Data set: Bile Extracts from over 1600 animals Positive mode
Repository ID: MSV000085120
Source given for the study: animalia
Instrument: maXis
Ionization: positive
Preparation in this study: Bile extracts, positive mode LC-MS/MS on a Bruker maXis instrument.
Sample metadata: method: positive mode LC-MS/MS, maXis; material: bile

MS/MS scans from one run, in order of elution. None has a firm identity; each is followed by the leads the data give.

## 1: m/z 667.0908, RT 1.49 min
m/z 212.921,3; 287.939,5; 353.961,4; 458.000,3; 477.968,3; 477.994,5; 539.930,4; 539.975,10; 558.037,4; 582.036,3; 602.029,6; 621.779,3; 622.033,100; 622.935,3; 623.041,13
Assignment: Losses from the precursor: C2H7N to 622.033.

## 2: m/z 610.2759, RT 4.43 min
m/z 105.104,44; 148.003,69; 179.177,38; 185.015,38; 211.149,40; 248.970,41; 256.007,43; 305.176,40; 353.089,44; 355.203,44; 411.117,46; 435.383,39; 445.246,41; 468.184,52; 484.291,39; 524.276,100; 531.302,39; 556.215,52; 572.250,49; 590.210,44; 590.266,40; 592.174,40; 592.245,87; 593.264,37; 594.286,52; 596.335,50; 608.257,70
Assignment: Tentative composition C29H49KNO8S+. This ion alone may not settle the call.
Peak formulas, by exact mass: m/z 248.970 C7H5O8S+; m/z 445.246 C28H38KO2+; m/z 468.184 C21H35KNO6S+; m/z 531.302 C27H47O8S+ loss of C2H2KN

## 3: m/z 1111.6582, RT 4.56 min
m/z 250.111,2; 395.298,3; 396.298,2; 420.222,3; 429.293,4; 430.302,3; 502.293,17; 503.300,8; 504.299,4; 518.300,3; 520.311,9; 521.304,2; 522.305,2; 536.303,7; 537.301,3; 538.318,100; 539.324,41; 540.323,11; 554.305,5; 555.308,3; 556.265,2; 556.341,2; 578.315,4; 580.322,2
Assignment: Tentative composition C58H99N2O14S2+. This scan alone may not settle the call. Much of the strong signal is not assigned to this ion.

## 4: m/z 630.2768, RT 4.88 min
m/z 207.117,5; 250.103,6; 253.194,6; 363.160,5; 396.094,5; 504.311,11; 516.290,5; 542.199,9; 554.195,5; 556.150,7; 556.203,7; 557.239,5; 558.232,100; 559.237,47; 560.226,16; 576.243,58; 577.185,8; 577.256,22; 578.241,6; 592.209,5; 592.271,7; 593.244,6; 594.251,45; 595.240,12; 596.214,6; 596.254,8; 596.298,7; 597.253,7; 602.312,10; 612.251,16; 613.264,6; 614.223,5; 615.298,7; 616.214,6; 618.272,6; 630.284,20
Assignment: Losses from the precursor: H2O + NH3 to 595.240, 3 H2O to 576.243.

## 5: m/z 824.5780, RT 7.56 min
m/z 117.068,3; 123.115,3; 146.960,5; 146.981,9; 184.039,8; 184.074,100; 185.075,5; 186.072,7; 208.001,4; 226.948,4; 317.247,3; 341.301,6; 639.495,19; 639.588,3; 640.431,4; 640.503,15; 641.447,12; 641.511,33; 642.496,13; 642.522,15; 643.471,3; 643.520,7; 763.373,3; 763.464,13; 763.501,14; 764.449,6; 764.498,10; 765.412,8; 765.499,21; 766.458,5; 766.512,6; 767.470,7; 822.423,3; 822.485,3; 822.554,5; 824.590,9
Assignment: Likely the lipid PC 38:5;O (C46H82NO9P, [M+H]+).
Peak formulas, by exact mass: m/z 184.039 C11H6NO2+; m/z 765.499 C43H74O9P+ loss of C3H9N

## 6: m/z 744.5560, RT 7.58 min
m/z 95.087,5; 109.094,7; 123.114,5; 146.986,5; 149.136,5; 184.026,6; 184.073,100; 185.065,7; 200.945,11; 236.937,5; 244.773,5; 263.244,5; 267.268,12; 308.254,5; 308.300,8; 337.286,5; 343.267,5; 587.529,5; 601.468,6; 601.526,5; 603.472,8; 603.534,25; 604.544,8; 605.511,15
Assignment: Tentative composition C41H79NO8P+.
Peak formulas, by exact mass: m/z 95.087 C7H11+; m/z 184.073 C5H15NO4P+; m/z 267.268 C18H35O+; m/z 603.472 C34H68O6P+; m/z 603.534 C39H71O4+; m/z 604.544 C35H75NO4P+; m/z 605.511 C38H69O5+

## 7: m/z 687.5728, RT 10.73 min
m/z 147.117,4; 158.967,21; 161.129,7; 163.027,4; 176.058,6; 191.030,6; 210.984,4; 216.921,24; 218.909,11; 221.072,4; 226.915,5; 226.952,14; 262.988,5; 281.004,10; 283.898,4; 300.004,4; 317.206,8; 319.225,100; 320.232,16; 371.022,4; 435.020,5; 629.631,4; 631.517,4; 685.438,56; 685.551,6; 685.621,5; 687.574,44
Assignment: Tentative composition C42H80KO4+. This ion alone may not settle the call.
